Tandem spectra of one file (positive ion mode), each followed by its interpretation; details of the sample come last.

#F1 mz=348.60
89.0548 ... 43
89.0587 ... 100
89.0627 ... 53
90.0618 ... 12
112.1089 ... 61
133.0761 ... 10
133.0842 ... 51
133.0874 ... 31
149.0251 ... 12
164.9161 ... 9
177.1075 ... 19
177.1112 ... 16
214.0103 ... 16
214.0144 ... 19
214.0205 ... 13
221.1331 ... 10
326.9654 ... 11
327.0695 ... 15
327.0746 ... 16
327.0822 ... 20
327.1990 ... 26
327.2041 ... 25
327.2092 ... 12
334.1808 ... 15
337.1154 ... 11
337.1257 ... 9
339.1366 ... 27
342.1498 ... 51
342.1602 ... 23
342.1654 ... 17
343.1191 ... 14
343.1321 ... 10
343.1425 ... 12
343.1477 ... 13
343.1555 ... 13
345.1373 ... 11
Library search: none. Formula: undetermined. Fragments with one fitting formula: 133.0761 C8H9N2+. tR 3.8 min.

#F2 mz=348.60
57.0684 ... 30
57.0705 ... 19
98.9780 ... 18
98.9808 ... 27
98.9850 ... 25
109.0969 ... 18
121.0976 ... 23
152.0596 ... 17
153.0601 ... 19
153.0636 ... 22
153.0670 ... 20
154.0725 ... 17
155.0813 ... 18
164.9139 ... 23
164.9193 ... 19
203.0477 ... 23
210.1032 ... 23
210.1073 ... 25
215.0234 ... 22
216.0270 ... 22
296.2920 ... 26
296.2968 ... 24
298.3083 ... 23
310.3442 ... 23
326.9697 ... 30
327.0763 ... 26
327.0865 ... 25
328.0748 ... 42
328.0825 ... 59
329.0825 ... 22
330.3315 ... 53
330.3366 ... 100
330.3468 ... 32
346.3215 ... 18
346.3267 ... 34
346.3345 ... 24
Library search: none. Formula: undetermined. Fragments with one fitting formula: 121.0976 C4H13N2O2+. tR 15.4 min.

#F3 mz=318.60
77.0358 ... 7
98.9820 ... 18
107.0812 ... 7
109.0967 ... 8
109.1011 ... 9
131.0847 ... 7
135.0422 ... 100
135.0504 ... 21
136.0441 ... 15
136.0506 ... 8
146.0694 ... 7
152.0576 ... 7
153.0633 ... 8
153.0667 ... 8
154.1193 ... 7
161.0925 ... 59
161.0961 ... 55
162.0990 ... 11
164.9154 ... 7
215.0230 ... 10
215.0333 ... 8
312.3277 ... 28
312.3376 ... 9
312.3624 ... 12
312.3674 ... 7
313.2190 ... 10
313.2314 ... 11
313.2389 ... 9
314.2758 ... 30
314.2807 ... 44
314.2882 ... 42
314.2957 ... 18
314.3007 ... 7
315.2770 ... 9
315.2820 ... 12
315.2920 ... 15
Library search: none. Formula: undetermined. Fragments with one fitting formula: 109.1011 C8H13+, 107.0812 C3H11N2O2+. tR 16.3 min.

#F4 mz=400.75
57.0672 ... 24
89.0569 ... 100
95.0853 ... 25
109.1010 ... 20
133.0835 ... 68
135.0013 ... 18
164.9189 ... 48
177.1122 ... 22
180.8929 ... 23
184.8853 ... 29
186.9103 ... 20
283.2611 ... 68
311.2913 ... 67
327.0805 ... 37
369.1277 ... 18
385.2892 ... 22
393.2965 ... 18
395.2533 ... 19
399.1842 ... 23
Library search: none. Formula: undetermined. Fragments with one fitting formula: 109.1010 C8H13+, 95.0853 C7H11+. tR 23.2 min.

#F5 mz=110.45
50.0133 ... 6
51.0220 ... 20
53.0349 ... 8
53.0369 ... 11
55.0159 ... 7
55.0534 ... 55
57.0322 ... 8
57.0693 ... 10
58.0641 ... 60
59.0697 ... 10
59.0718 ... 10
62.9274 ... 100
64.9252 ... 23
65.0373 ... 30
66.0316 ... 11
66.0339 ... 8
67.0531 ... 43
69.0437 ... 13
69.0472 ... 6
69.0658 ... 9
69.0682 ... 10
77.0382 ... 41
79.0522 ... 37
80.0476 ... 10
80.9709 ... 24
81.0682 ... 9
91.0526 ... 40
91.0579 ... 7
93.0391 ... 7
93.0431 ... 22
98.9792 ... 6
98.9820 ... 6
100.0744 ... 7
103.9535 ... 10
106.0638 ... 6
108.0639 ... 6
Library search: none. Formula: undetermined. tR 28.6 min.

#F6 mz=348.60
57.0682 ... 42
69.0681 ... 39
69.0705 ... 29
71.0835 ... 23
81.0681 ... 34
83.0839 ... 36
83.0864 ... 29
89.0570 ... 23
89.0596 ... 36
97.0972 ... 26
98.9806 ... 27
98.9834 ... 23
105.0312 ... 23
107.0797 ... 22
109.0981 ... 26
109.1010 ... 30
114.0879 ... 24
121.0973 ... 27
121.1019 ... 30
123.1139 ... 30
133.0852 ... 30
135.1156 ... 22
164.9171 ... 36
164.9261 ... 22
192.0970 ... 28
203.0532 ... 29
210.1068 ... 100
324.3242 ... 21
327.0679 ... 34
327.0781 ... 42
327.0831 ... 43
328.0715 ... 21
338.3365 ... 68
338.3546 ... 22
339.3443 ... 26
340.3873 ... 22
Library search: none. Formula: undetermined. Fragments with one fitting formula: 121.0973 C4H13N2O2+, 109.1010 C8H13+, 89.0596 C4H9O2+. tR 21.3 min.

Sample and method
Species named by the depositors: Water
Method: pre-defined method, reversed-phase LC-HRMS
Material: river water passive sampler extract
